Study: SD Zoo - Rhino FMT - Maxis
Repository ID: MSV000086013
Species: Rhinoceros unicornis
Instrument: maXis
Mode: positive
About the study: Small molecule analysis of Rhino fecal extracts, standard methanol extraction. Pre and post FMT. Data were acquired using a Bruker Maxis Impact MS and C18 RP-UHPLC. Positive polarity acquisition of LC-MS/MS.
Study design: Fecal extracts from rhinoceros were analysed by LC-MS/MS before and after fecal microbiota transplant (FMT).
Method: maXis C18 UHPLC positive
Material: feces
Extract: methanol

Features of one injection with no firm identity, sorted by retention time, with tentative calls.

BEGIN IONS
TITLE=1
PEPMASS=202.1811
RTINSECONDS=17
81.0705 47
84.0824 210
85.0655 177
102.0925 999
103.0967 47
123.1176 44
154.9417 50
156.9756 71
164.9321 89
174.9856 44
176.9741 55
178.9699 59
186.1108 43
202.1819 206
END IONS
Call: Likely formula C11H23NO2 ([M+H]+, ion C11H24NO2+). A better scan would help confirm this. (p = 0.72).
Structure candidates for C11H23NO2 [M+H]+, most likely first: 4-Hydroxy-1-(2-hydroxyethyl)-2,2,6,6-tetramethylpiperidine, CC1(C)CC(O)CC(C)(C)N1CCO, p=0.47 | 1-(2-hydroxyethyl)-2,2,5,5-tetramethylpiperidin-4-ol, CC1(C)CN(CCO)C(C)(C)CC1O, p=0.03 | something else, p=0.50
Assigned peaks: 81.0705 C6H9+ | 84.0824 C5H10N+ | 85.0655 C5H9O+ | 102.0925 C5H12NO+ | 123.1176 C9H15+ (loss of C2H9NO2) | 202.1819 precursor

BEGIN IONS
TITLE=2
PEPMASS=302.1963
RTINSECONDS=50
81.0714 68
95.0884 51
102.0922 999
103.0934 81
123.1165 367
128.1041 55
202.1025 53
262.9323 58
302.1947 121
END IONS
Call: [M+H]+ of C15H27NO5; best candidate, uncertain: CC1(C)CC(OC(=O)CCC(=O)O)CC(C)(C)N1CCO. (p = 0.65).
Structure candidates for C15H27NO5 [M+H]+, most likely first: CC1(C)CC(OC(=O)CCC(=O)O)CC(C)(C)N1CCO, p=0.65 | CC1(C)CC(O)CC(C)(C)N1CCOC(=O)CCC(=O)O, p=0.05 | CCON1C(C)(C)CC(OC(=O)CCC(=O)O)CC1(C)C, p=0.04 | CC(O)N1C(C)(C)CC(OC(=O)CCC(=O)O)CC1(C)C, p=0.03 | something else, p=0.23
Assigned peaks: 81.0714 C6H9+ | 102.0922 C5H12NO+ | 123.1165 C9H15+

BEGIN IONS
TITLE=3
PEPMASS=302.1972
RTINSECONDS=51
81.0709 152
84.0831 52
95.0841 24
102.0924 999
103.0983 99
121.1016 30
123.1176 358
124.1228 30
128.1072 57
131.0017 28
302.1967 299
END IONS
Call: [M+H]+ of C15H27NO5; best candidate, uncertain: CC1(C)CC(OC(=O)CCC(=O)O)CC(C)(C)N1CCO. (p = 0.66).
Structure candidates for C15H27NO5 [M+H]+, most likely first: CC1(C)CC(OC(=O)CCC(=O)O)CC(C)(C)N1CCO, p=0.66 | CC1(C)CC(O)CC(C)(C)N1CCOC(=O)CCC(=O)O, p=0.05 | CCON1C(C)(C)CC(OC(=O)CCC(=O)O)CC1(C)C, p=0.04 | CC(O)N1C(C)(C)CC(OC(=O)CCC(=O)O)CC1(C)C, p=0.03 | something else, p=0.22
Assigned peaks: 81.0709 C6H9+ | 84.0831 C5H10N+ | 102.0924 C5H12NO+ | 123.1176 C9H15+ | 128.1072 C7H14NO+ | 302.1967 precursor

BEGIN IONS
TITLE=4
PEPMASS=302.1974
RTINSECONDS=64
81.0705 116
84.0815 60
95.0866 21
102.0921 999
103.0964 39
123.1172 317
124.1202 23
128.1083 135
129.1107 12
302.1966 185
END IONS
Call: [M+H]+ of C15H27NO5; best candidate, uncertain: CC1(C)CC(OC(=O)CCC(=O)O)CC(C)(C)N1CCO. (p = 0.66).
Structure candidates for C15H27NO5 [M+H]+, most likely first: CC1(C)CC(OC(=O)CCC(=O)O)CC(C)(C)N1CCO, p=0.66 | CC1(C)CC(O)CC(C)(C)N1CCOC(=O)CCC(=O)O, p=0.05 | CCON1C(C)(C)CC(OC(=O)CCC(=O)O)CC1(C)C, p=0.04 | CC(O)N1C(C)(C)CC(OC(=O)CCC(=O)O)CC1(C)C, p=0.03 | something else, p=0.22
Assigned peaks: 81.0705 C6H9+ | 84.0815 C5H10N+ | 102.0921 C5H12NO+ | 123.1172 C9H15+ | 128.1083 C7H14NO+ | 302.1966 precursor

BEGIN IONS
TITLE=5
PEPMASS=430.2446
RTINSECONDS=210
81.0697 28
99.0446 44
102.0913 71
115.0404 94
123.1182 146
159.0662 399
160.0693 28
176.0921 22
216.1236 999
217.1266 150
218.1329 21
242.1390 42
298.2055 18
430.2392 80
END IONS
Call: [M+H]+ of C21H35NO8, probably COC(=O)CCC(=O)OCCN1C(C)(C)CC(OC(=O)CCC(=O)OC)CC1(C)C. Class: Carboxylic acids and derivatives. (p = 0.78).
Structure candidates for C21H35NO8 [M+H]+, most likely first: COC(=O)CCC(=O)OCCN1C(C)(C)CC(OC(=O)CCC(=O)OC)CC1(C)C, p=0.78 | something else, p=0.22
Assigned peaks: 99.0446 C5H7O2+ | 102.0913 C5H12NO+ | 115.0404 C5H7O3+ from *C(=O)CCC(=O)OC | 123.1182 C9H15+ | 159.0662 C7H11O4+ from *CCOC(=O)CCC(=O)OC | 216.1236 C10H18NO4+ | 242.1390 C12H20NO4+

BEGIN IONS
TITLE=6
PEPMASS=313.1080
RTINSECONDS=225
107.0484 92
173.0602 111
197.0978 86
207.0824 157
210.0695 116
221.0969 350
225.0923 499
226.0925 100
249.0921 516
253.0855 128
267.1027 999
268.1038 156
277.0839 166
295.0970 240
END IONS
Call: Likely formula C18H16O5 ([M+H]+, ion C18H17O5+). (p = 0.90).
Assigned peaks: 107.0484 C7H7O+ | 173.0602 C11H9O2+ | 197.0978 C14H13O+ | 207.0824 C15H11O+ | 221.0969 C16H13O+ (loss of C2H4O4) | 225.0923 C15H13O2+ (loss of C3H4O3) | 249.0921 C17H13O2+ (loss of CH2O2 + H2O) | 253.0855 C16H13O3+ (loss of C2H4O2) | 267.1027 C17H15O3+ (loss of CH2O2) | 295.0970 C18H15O4+ (loss of H2O)

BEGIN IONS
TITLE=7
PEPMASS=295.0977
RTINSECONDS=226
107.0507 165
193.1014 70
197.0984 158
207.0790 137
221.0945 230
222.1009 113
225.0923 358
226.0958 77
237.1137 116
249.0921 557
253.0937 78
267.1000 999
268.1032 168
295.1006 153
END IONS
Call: The ion is C18H15O4+. A better scan would help confirm this.

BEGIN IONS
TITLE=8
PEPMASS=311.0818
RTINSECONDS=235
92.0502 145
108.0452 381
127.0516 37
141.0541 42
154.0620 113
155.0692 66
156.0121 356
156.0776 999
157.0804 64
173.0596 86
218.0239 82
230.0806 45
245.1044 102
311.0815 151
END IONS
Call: [M+H]+ of C12H14N4O4S, probably Sulfadimethoxine, COc1cc(NS(=O)(=O)c2ccc(N)cc2)nc(OC)n1. Class: Benzene and substituted derivatives. (p = 0.79).
Structure candidates for C12H14N4O4S [M+H]+, most likely first: Sulfadimethoxine, COc1cc(NS(=O)(=O)c2ccc(N)cc2)nc(OC)n1, p=0.79 | sulphamoprine, COc1cc(OC)nc(NS(=O)(=O)c2ccc(N)cc2)n1, p=0.09 | Sulfadoxine, COc1ncnc(NS(=O)(=O)c2ccc(N)cc2)c1OC, p=0.05 | something else, p=0.07
Assigned peaks: 92.0502 C6H6N+ from *c1ccc(N)cc1 | 108.0452 C6H6NO+ | 154.0620 C6H8N3O2+ from *Nc1cc(OC)nc(OC)n1 | 156.0121 C6H6NO2S+ from *S(=O)(=O)c1ccc(N)cc1 | 156.0776 C6H10N3O2+ from *Nc1cc(OC)nc(OC)n1 | 218.0239 C6H8N3O4S+ from *S(=O)(=O)Nc1cc(OC)nc(OC)n1 | 245.1044 C12H13N4O2+ (loss of H2O2S) | 311.0815 precursor

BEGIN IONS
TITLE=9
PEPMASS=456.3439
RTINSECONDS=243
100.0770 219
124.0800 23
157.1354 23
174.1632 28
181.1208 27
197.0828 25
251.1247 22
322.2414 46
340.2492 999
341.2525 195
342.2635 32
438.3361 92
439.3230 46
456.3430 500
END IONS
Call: Ion formula probably C24H46N3O5+. (p = 0.88).
Assigned peaks: 100.0770 C5H10NO+ | 322.2414 C19H32NO3+ | 340.2492 C19H34NO4+ | 438.3361 C24H44N3O4+ (loss of H2O) | 439.3230 C24H43N2O5+ (loss of NH3) | 456.3430 precursor

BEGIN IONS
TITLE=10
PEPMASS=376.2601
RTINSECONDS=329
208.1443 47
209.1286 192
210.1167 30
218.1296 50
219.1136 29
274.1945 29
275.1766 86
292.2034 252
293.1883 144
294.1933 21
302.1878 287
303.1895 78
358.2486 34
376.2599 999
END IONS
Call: [M+H]+ of C21H33N3O3, probably CC(C)(C)C(=O)Nc1cc(NC(=O)C(C)(C)C)cc(NC(=O)C(C)(C)C)c1. Class: Benzene and substituted derivatives. (p = 0.70).
Structure candidates for C21H33N3O3 [M+H]+, most likely first: CC(C)(C)C(=O)Nc1cc(NC(=O)C(C)(C)C)cc(NC(=O)C(C)(C)C)c1, p=0.70 | something else, p=0.30
Assigned peaks: 208.1443 C11H18N3O+ | 209.1286 C11H17N2O2+ | 218.1296 C12H16N3O+ | 219.1136 C12H15N2O2+ | 274.1945 C16H24N3O+ | 275.1766 C16H23N2O2+ from *c1cc(NC(=O)C(C)(C)C)cc(NC(=O)C(C)(C)C)c1 | 292.2034 C16H26N3O2+ from *Nc1cc(NC(=O)C(C)(C)C)cc(NC(=O)C(C)(C)C)c1 | 293.1883 C16H25N2O3+ (loss of C5H9N) | 302.1878 C17H24N3O2+ (loss of C4H10O) | 358.2486 C21H32N3O2+ (loss of H2O) | 376.2599 precursor

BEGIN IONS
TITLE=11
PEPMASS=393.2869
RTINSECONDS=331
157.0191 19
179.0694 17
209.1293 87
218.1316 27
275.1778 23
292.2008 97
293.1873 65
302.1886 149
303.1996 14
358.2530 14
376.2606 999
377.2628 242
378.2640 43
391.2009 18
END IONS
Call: [M+NH4]+ of C21H33N3O3; best candidate, uncertain: CC(C)(C)C(=O)Nc1cc(NC(=O)C(C)(C)C)cc(NC(=O)C(C)(C)C)c1. Class: Benzene and substituted derivatives. (p = 0.67).
Structure candidates for C21H33N3O3 [M+NH4]+, most likely first: CC(C)(C)C(=O)Nc1cc(NC(=O)C(C)(C)C)cc(NC(=O)C(C)(C)C)c1, p=0.67 | N-[3,5-bis(2-methylbutanoylamino)phenyl]-2-methylbutanamide, CCC(C)C(=O)Nc1cc(NC(=O)C(C)CC)cc(NC(=O)C(C)CC)c1, p=0.05 | something else, p=0.28
Assigned peaks: 209.1293 C11H17N2O2+ | 292.2008 C16H26N3O2+ | 293.1873 C16H25N2O3+ | 376.2606 C21H34N3O3+ (loss of NH3)

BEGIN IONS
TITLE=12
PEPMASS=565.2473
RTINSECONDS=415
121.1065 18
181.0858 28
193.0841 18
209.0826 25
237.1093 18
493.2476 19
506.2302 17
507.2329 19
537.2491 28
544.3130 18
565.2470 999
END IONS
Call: Ion formula probably C33H33N4O5+. A better scan would help confirm this. (p = 0.79).
Structure candidates for C33H32N4O5 [M+H]+, most likely first: C=CC1=C(C)c2nc1cc1[nH]c(cc3nc(cc4[nH]c([o+]2)c(C=C)c4C)C(C)=C3CCC(=O)O)c(CCC(=O)[O-])c1C, p=0.11 | C=Cc1c(C)c2cc3nc(c4c5nc(cc6[nH]c(cc1[nH]2)c(C)c6CC)C(C)=C5C(=O)OC(=O)C4)C(CCC(=O)O)C3, p=0.04 | something else, p=0.85
Assigned peaks: 193.0841 C6H13N2O5+ | 507.2329 C32H31N2O4+ (loss of CH2N2O) | 537.2491 C32H33N4O4+ (loss of CO) | 565.2470 precursor

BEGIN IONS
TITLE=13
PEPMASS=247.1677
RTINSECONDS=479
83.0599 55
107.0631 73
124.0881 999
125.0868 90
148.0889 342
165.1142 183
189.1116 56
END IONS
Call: Ion formula probably C12H19N6+. (p = 0.74).
Assigned peaks: 83.0599 C4H7N2+ | 124.0881 C6H10N3+ | 148.0889 C8H10N3+ (loss of C4H9N3) | 165.1142 C8H13N4+ (loss of C4H6N2)

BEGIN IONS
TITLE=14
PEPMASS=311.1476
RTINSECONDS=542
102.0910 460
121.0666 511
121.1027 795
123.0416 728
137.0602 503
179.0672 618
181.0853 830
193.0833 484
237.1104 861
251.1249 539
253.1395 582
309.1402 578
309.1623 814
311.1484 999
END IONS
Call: Ion formula probably C14H24NaO6+. A better scan would help confirm this. (p = 0.73).
Assigned peaks: 121.0666 C8H9O+ | 121.1027 C9H13+ | 193.0833 C9H14NaO3+ | 251.1249 C12H20NaO4+ (loss of C2H4O2) | 311.1484 precursor

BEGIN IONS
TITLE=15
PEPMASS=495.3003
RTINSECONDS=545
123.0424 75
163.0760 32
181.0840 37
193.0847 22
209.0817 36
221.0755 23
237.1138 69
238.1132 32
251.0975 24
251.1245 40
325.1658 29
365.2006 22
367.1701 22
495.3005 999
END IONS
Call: Ion formula probably C29H45NaO3P+. Another ion of the same compound would help confirm this.
